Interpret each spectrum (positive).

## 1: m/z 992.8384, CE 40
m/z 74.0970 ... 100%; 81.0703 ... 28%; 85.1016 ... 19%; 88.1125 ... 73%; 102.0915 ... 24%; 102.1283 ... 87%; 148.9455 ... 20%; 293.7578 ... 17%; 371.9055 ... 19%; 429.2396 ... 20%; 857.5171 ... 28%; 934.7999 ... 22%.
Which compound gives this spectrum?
Small ions: 102.1283 C6H16N+, 88.1125 C5H14N+, 85.1016 C6H13+, 81.0703 C6H9+, 74.0970 C4H12N+. No confident formula. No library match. The spectrum may be mixed. It comes off at 16.1 min.

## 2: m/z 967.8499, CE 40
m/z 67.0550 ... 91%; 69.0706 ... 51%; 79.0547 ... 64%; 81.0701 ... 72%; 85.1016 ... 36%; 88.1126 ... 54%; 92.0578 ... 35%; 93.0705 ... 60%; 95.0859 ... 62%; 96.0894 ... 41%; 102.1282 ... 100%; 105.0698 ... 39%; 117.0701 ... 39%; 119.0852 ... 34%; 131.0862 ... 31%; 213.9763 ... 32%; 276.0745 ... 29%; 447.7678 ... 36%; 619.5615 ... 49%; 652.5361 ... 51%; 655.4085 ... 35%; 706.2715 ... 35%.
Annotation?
Tentative composition C62H112NO6+. Likely class: Glycerolipids. The selected precursor is its M+1 isotope peak. Confidence 0.84. It comes off at 16.2 min.

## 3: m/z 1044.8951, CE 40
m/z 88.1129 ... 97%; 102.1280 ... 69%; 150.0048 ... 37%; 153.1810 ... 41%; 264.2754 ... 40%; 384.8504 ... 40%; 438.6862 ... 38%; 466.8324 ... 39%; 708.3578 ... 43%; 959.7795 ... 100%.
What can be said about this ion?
Tentative composition C68H118NO6+. Much of the strong signal is not assigned to this ion. It comes off at 16.2 min.

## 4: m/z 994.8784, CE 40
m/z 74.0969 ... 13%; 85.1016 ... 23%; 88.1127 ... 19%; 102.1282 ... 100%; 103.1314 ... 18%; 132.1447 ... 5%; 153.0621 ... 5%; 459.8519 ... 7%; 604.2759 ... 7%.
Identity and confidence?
Tentative composition C64H116NO6+. Confidence 0.76. It comes off at 16.3 min.
Fragment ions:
- 85.1016 C6H13+

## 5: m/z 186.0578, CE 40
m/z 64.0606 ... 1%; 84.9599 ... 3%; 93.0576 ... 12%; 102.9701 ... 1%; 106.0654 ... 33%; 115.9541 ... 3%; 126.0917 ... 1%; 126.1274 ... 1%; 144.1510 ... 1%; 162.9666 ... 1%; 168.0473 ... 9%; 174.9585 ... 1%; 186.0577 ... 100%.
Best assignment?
Tentative composition C8H12NO2S+. Confidence 0.62. It comes off at 16.3 min.
Fragment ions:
- 186.0577 C8H12NO2S+ (precursor)
- 168.0473 C8H10NOS+ loss of H2O
- 106.0654 C7H8N+ loss of CH4O2S
- 93.0576 C6H7N+•

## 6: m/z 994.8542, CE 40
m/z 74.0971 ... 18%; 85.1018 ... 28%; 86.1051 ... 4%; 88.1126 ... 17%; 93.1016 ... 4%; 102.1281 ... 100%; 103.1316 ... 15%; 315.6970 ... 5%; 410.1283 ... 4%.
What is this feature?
Small ions: 102.1281 C6H16N+, 88.1126 C5H14N+, 85.1018 C6H13+, 74.0971 C4H12N+. No confident formula. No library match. The spectrum may be mixed. It comes off at 16.3 min.

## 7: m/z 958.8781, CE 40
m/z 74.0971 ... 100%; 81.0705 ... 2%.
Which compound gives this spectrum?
Tentative composition C61H116NO6+. Confidence 0.60. It comes off at 16.4 min.

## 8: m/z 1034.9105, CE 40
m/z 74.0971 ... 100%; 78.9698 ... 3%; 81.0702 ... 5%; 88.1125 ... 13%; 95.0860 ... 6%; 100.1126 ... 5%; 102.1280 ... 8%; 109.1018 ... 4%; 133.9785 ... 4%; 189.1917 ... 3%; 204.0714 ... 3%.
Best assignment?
Tentative composition C67H120NO6+. Likely class: Glycerolipids. Confidence 0.82. It comes off at 16.5 min.
Fragment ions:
- 109.1018 C8H13+
- 95.0860 C7H11+
- 81.0702 C6H9+

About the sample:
Organism or sample type: Mus musculus
Instrument: Thermo Q Exactive Plus Orbitrap
Material: heart
Method: positive ion mode, reversed phase C18
Time: 3 days post-surgery
Treatment: transverse aortic constriction
Genotype: Fgf21 floxed control (wild type)
Sample metadata: surgery: TAC
Data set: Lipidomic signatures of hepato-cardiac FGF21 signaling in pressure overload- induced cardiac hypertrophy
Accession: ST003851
